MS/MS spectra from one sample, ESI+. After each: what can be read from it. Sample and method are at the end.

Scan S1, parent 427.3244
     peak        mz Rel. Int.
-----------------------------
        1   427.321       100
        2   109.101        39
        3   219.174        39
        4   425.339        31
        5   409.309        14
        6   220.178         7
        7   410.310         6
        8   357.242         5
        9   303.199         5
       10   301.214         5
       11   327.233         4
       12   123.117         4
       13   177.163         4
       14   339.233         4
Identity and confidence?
C28H43O3+; most likely C28H42O3 as [M+H]+. No structure assigned. Eluted at 6.0 min.
Annotated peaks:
- 109.101 = C8H13+
- 177.163 = C13H21+
- 219.174 = C15H23O+
- 327.233 = C22H31O2+ (loss of C6H12O)
- 339.233 = C23H31O2+ (loss of C5H12O)
- 357.242 = C23H33O3+ (loss of C5H10)
- 409.309 = C28H41O2+ (loss of H2O)
- 427.321 = C28H43O3+ precursor

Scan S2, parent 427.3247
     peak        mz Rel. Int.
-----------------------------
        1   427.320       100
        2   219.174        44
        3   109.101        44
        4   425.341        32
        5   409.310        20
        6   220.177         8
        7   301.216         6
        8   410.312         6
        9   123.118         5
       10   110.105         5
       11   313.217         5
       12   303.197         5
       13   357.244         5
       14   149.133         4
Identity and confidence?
C28H43O3+; most likely C28H42O3 as [M+H]+. No structure assigned. Eluted at 5.9 min.
Annotated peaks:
- 109.101 = C8H13+
- 219.174 = C15H23O+
- 301.216 = C20H29O2+ (loss of C8H14O)
- 303.197 = C19H27O3+ (loss of C9H16)
- 313.217 = C21H29O2+ (loss of C7H14O)
- 357.244 = C23H33O3+ (loss of C5H10)
- 409.310 = C28H41O2+ (loss of H2O)
- 427.320 = C28H43O3+ precursor

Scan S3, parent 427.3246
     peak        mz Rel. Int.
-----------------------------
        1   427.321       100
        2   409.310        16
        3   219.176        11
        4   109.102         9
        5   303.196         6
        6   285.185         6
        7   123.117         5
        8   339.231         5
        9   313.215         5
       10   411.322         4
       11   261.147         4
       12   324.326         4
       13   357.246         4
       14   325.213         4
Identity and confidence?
C28H43O3+; most likely C28H42O3 as [M+H]+. No structure assigned. Eluted at 5.8 min.
Annotated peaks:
- 109.102 = C8H13+
- 261.147 = C16H21O3+ (loss of C12H22)
- 285.185 = C19H25O2+ (loss of C9H18O)
- 303.196 = C19H27O3+ (loss of C9H16)
- 313.215 = C21H29O2+ (loss of C7H14O)
- 339.231 = C23H31O2+ (loss of C5H12O)
- 409.310 = C28H41O2+ (loss of H2O)
- 427.321 = C28H43O3+ precursor

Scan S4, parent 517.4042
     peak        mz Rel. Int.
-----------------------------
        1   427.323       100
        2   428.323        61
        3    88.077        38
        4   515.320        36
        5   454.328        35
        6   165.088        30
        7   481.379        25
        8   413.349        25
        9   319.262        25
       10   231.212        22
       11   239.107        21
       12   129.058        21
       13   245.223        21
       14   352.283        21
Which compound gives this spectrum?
Neutral losses: 2 H2O to 481.379. Eluted at 5.8 min.

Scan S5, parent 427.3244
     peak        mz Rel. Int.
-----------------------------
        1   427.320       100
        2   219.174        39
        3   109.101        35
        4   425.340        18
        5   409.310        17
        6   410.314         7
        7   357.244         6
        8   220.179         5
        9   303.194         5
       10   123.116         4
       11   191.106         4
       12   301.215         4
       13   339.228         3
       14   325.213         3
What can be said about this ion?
C28H43O3+; most likely C28H42O3 as [M+H]+. No structure assigned. Eluted at 5.9 min.
Annotated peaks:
- 109.101 = C8H13+
- 191.106 = C12H15O2+
- 219.174 = C15H23O+
- 301.215 = C20H29O2+ (loss of C8H14O)
- 303.194 = C19H27O3+ (loss of C9H16)
- 357.244 = C23H33O3+ (loss of C5H10)
- 409.310 = C28H41O2+ (loss of H2O)
- 427.320 = C28H43O3+ precursor

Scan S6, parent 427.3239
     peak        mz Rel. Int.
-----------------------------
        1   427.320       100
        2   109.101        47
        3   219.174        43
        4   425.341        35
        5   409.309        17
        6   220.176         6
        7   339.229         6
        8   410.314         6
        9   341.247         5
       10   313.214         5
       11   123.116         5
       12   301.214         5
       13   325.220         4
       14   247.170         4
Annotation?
C28H43O3+; most likely C28H42O3 as [M+H]+. No structure assigned. Eluted at 6.0 min.
Annotated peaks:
- 109.101 = C8H13+
- 219.174 = C15H23O+
- 247.170 = C16H23O2+ (loss of C12H20O)
- 341.247 = C23H33O2+ (loss of C5H10O)
- 409.309 = C28H41O2+ (loss of H2O)
- 427.320 = C28H43O3+ precursor

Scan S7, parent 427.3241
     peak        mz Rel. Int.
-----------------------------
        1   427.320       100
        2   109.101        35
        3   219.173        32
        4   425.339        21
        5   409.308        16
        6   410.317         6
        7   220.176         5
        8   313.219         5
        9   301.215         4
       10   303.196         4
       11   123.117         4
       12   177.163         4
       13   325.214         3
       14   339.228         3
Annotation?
C28H43O3+; most likely C28H42O3 as [M+H]+. No structure assigned. Eluted at 5.9 min.
Annotated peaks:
- 109.101 = C8H13+
- 177.163 = C13H21+
- 219.173 = C15H23O+
- 301.215 = C20H29O2+ (loss of C8H14O)
- 303.196 = C19H27O3+ (loss of C9H16)
- 409.308 = C28H41O2+ (loss of H2O)
- 410.317 = C28H42O2+•
- 427.320 = C28H43O3+ precursor

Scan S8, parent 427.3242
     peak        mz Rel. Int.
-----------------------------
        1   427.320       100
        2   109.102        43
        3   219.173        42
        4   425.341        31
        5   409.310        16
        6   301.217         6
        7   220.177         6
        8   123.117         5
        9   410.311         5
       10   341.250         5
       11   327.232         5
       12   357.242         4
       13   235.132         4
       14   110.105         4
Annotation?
C28H43O3+; most likely C28H42O3 as [M+H]+. No structure assigned. Eluted at 5.9 min.
Annotated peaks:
- 109.102 = C8H13+
- 219.173 = C15H23O+
- 235.132 = C14H19O3+ (loss of C14H24)
- 301.217 = C20H29O2+ (loss of C8H14O)
- 327.232 = C22H31O2+ (loss of C6H12O)
- 357.242 = C23H33O3+ (loss of C5H10)
- 409.310 = C28H41O2+ (loss of H2O)
- 427.320 = C28H43O3+ precursor

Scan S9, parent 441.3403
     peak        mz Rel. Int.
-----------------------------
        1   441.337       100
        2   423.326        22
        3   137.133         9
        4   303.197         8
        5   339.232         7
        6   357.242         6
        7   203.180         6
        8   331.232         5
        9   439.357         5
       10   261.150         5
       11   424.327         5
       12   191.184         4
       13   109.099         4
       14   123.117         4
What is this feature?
The ion is C29H45O3+. This scan alone may not settle the call. Eluted at 5.7 min.

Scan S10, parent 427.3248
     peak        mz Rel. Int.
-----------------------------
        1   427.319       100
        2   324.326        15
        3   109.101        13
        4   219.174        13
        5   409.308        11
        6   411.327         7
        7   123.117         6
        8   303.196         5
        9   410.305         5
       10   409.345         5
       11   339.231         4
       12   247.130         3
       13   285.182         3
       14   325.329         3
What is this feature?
Best ion formula, uncertain: C28H43O3+. Eluted at 5.7 min.

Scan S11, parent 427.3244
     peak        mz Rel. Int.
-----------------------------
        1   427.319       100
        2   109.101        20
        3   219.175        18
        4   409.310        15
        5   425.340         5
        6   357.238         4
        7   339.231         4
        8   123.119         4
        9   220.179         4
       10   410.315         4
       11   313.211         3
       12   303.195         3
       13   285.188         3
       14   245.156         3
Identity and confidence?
C28H43O3+; most likely C28H42O3 as [M+H]+. No structure assigned. Eluted at 5.9 min.
Annotated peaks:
- 109.101 = C8H13+
- 219.175 = C15H23O+
- 303.195 = C19H27O3+ (loss of C9H16)
- 339.231 = C23H31O2+ (loss of C5H12O)
- 409.310 = C28H41O2+ (loss of H2O)
- 427.319 = C28H43O3+ precursor

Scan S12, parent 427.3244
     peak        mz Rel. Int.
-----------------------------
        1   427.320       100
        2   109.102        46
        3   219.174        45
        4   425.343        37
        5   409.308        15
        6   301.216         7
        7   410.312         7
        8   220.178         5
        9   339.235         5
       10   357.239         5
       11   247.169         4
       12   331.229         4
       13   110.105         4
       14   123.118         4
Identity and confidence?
C28H43O3+; most likely C28H42O3 as [M+H]+. No structure assigned. Eluted at 6.0 min.
Annotated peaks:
- 109.102 = C8H13+
- 219.174 = C15H23O+
- 247.169 = C16H23O2+ (loss of C12H20O)
- 301.216 = C20H29O2+ (loss of C8H14O)
- 409.308 = C28H41O2+ (loss of H2O)
- 427.320 = C28H43O3+ precursor

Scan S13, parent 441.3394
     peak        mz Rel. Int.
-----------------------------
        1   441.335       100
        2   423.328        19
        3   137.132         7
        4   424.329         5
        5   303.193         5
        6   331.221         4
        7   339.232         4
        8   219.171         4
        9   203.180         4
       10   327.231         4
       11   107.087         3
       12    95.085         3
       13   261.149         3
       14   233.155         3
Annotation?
The ion is C29H45O3+. Eluted at 5.8 min.

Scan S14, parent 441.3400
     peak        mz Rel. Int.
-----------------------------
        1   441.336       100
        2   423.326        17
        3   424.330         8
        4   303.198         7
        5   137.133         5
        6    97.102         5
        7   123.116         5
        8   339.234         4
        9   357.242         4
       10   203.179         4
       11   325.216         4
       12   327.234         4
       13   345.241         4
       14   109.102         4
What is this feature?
C29H45O3+; most likely C29H44O3 as [M+H]+. No structure assigned. Eluted at 5.7 min.

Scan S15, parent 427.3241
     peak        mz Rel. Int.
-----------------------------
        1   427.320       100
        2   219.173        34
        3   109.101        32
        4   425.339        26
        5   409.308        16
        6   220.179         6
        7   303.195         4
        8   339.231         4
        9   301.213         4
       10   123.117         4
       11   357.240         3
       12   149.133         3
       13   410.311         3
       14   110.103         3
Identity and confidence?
C28H43O3+; most likely C28H42O3 as [M+H]+. No structure assigned. Eluted at 5.9 min.
Annotated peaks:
- 109.101 = C8H13+
- 219.173 = C15H23O+
- 303.195 = C19H27O3+ (loss of C9H16)
- 339.231 = C23H31O2+ (loss of C5H12O)
- 409.308 = C28H41O2+ (loss of H2O)
- 427.320 = C28H43O3+ precursor

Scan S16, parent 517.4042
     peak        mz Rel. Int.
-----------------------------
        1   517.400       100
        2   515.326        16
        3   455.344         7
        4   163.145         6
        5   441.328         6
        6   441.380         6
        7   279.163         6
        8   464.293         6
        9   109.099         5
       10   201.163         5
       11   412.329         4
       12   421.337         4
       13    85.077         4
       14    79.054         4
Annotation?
Low-mass fragments fit 85.077 C4H9N2+, 79.054 C6H7+. Eluted at 5.5 min.

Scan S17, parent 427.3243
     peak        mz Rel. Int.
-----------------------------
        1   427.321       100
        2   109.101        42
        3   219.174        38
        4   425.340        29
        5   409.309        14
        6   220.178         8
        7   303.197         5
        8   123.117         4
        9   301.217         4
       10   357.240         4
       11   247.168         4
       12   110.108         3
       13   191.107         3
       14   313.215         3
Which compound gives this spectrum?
C28H43O3+; most likely C28H42O3 as [M+H]+. No structure assigned. Eluted at 5.9 min.
Annotated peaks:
- 109.101 = C8H13+
- 191.107 = C12H15O2+
- 219.174 = C15H23O+
- 247.168 = C16H23O2+ (loss of C12H20O)
- 301.217 = C20H29O2+ (loss of C8H14O)
- 313.215 = C21H29O2+ (loss of C7H14O)
- 409.309 = C28H41O2+ (loss of H2O)
- 427.321 = C28H43O3+ precursor

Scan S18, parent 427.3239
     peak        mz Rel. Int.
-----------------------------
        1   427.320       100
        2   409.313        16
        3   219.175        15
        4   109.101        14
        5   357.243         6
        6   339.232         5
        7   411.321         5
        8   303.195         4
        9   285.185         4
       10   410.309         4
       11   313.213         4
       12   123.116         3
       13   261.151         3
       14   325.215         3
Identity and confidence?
C28H43O3+; most likely C28H42O3 as [M+H]+. No structure assigned. Eluted at 5.8 min.
Annotated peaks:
- 109.101 = C8H13+
- 219.175 = C15H23O+
- 285.185 = C19H25O2+ (loss of C9H18O)
- 303.195 = C19H27O3+ (loss of C9H16)
- 325.215 = C22H29O2+ (loss of C6H14O)
- 339.232 = C23H31O2+ (loss of C5H12O)
- 357.243 = C23H33O3+ (loss of C5H10)
- 427.320 = C28H43O3+ precursor

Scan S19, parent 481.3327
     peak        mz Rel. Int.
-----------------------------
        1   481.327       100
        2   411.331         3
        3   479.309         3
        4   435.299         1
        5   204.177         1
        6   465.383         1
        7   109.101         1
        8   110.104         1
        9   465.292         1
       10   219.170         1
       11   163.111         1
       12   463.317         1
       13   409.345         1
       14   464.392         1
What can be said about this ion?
Best ion formula, uncertain: C29H46NaO4+. This ion alone may not settle the call. Eluted at 5.8 min.

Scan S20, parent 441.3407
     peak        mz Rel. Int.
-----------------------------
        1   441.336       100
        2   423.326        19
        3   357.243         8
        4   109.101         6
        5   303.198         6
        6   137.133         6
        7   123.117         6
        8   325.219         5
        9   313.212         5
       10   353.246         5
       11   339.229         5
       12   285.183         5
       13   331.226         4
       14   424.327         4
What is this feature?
C29H45O3+; most likely C29H44O3 as [M+H]+. No structure assigned. Eluted at 5.7 min.

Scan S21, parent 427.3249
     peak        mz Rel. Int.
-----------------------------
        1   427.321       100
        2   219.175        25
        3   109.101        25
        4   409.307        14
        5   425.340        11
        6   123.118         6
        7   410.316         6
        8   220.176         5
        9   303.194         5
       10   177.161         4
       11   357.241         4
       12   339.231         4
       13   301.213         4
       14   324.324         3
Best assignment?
C28H43O3+; most likely C28H42O3 as [M+H]+. No structure assigned. Eluted at 5.9 min.
Annotated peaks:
- 109.101 = C8H13+
- 219.175 = C15H23O+
- 303.194 = C19H27O3+ (loss of C9H16)
- 339.231 = C23H31O2+ (loss of C5H12O)
- 357.241 = C23H33O3+ (loss of C5H10)
- 410.316 = C28H42O2+•
- 427.321 = C28H43O3+ precursor

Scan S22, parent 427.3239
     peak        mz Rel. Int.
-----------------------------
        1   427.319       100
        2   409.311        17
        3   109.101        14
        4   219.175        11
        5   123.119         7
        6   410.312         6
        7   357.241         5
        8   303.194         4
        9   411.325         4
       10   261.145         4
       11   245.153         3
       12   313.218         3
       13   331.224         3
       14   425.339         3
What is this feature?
C28H43O3+; most likely C28H42O3 as [M+H]+. No structure assigned. Eluted at 5.8 min.
Annotated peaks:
- 109.101 = C8H13+
- 219.175 = C15H23O+
- 245.153 = C16H21O2+ (loss of C12H22O)
- 357.241 = C23H33O3+ (loss of C5H10)
- 409.311 = C28H41O2+ (loss of H2O)
- 427.319 = C28H43O3+ precursor

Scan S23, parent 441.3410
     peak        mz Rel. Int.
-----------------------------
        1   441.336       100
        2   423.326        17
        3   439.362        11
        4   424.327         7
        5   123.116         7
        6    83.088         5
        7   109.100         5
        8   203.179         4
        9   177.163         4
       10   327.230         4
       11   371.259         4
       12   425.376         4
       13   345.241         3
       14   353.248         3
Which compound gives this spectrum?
Best ion formula, uncertain: C29H45O3+. Eluted at 5.4 min.

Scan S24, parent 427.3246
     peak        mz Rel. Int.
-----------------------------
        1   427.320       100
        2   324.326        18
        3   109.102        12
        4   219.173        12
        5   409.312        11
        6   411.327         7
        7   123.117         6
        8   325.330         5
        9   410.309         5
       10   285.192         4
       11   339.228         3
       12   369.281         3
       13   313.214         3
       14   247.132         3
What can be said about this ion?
The ion is C28H43O3+. This scan alone may not settle the call. Eluted at 5.7 min.

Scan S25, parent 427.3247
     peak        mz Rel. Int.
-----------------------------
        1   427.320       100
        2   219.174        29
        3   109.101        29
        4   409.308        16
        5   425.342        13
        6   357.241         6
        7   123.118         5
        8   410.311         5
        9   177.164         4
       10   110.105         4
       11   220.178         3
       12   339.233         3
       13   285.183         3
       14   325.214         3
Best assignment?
C28H43O3+; most likely C28H42O3 as [M+H]+. No structure assigned. Eluted at 5.9 min.
Annotated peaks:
- 109.101 = C8H13+
- 177.164 = C13H21+
- 219.174 = C15H23O+
- 339.233 = C23H31O2+ (loss of C5H12O)
- 357.241 = C23H33O3+ (loss of C5H10)
- 427.320 = C28H43O3+ precursor

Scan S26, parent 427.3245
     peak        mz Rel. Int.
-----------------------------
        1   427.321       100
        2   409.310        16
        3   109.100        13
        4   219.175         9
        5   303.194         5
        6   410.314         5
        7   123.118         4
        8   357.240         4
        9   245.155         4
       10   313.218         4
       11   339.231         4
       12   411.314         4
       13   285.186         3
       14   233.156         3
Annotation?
Neutral losses: H2O to 409.310. Eluted at 5.8 min.

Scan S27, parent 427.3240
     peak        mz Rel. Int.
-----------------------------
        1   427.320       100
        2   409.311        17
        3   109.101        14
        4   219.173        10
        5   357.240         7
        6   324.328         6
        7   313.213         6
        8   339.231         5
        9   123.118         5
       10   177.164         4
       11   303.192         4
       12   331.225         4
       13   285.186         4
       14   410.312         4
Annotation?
Best ion formula, uncertain: C28H43O3+. This spectrum alone may not be enough to confirm it. Eluted at 5.8 min.

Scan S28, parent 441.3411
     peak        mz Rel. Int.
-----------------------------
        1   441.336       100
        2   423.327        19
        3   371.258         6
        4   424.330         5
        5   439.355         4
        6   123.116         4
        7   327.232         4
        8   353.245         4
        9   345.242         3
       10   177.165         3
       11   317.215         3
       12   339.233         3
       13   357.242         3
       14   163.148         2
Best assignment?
Best ion formula, uncertain: C29H45O3+. Eluted at 5.6 min.
Annotated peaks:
- 327.232 = C22H31O2+ (loss of C7H14O)
- 339.233 = C23H31O2+ (loss of C6H14O)
- 345.242 = C22H33O3+ (loss of C7H12)
- 357.242 = C23H33O3+ (loss of C6H12)
- 371.258 = C24H35O3+ (loss of C5H10)
- 423.327 = C29H43O2+ (loss of H2O)
- 441.336 = C29H45O3+ precursor

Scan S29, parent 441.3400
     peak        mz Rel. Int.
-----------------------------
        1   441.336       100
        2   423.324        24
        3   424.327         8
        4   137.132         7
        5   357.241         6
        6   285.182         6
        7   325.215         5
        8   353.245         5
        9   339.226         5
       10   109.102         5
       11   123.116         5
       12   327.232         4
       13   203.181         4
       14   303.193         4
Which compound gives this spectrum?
The ion is C29H45O3+. Eluted at 5.8 min.

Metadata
Organism: Euphorbia hyssopifolia
Instrument: Maxis II q-TOF
Preparation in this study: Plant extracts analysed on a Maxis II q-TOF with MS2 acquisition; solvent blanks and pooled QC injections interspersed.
Material: stem
Data set: Various plant parts
Tags: Euphorbia, LC-MS
Accession: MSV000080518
